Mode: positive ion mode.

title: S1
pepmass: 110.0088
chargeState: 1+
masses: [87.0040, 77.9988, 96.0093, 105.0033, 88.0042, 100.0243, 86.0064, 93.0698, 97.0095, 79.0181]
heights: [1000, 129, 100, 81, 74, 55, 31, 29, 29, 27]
Likely magnesium adduct ion: MgC3H4NO2+. (p = 0.94). Elutes at 2.8 min.

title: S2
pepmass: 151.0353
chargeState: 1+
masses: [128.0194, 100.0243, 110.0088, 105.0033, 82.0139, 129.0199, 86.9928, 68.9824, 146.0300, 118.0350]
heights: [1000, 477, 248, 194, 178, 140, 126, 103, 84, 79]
Likely magnesium adduct ion: MgC5H7N2O2+. (p = 0.79). Elutes at 2.8 min.

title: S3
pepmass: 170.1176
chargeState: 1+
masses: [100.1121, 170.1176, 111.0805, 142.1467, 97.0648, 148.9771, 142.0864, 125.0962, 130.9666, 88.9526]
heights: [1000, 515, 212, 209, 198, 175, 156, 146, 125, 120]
Ion formula probably C9H16NO2+. (p = 0.88). Elutes at 2.8 min.

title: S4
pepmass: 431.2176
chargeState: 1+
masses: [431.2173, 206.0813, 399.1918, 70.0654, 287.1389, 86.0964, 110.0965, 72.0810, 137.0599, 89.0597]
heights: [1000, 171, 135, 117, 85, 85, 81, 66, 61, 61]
Ion formula probably C23H31N2O6+. (p = 0.55). Elutes at 3.0 min.

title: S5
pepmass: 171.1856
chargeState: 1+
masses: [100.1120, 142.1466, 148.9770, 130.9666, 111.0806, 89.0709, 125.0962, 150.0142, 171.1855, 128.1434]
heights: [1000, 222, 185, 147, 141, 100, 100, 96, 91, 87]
Likely formula C10H22N2 ([M+H]+, ion C10H23N2+). (p = 0.85). Elutes at 2.9 min.

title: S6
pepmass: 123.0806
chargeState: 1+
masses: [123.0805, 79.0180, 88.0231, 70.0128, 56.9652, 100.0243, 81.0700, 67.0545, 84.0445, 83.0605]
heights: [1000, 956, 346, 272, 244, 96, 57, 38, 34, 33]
Likely formula C8H10O ([M+H]+, ion C8H11O+). Elutes at 2.9 min.

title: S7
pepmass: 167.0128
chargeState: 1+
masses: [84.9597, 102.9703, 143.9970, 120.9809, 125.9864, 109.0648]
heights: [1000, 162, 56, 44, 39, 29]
Likely inorganic or metal-containing ion. (p = 0.80). Elutes at 2.9 min.

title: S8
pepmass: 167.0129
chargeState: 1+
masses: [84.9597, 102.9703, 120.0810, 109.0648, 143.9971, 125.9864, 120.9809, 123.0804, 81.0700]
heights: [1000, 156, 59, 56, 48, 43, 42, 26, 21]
Likely calcium adduct ion: CaC5H7N2O2+. (p = 0.54). Elutes at 2.7 min.

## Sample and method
Organism: Homo sapiens
MS platform: Q Exactive
Run details: material: stool; method: positive mode, Q Exactive; clinical group: schizophrenia
Dataset: Schizophrenia and aging study
Keywords: Metabolomics, Stool, LC/MS
MassIVE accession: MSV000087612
